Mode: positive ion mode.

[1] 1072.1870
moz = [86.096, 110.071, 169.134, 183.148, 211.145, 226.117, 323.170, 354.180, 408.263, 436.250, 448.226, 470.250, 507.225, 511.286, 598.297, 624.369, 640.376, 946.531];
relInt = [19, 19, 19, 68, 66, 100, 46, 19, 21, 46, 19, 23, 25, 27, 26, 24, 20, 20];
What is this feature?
Fragments with one fitting formula: 169.134 C9H17N2O+, 110.071 C5H8N3+, 86.096 C5H12N+. Often a marker: 110.071 (histidine immonium), 86.096 (leucine or isoleucine immonium); isomers are possible. No confident formula. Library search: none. It comes off at 312 s.

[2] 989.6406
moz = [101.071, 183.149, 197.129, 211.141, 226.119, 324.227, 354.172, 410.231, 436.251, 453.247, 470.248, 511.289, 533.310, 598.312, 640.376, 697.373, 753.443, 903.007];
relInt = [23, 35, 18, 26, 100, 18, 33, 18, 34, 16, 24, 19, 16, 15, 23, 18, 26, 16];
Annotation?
Fragments with one fitting formula: 101.071 C4H9N2O+. No confident formula. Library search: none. It comes off at 326 s.

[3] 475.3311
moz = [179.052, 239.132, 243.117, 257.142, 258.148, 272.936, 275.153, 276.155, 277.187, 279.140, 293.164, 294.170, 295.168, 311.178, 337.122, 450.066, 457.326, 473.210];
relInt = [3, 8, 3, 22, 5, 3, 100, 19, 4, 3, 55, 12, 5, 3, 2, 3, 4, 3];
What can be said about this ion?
Candidate ion formulas, none certain: C31H43N2O2+ (score 0.30, explains 49%). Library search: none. It comes off at 418 s.

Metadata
Organism or sample type: Homo sapiens
Acquired on: maXis
Extract: methanol-water (4:1)
Clinical group: healthy
Material: breast milk
Method: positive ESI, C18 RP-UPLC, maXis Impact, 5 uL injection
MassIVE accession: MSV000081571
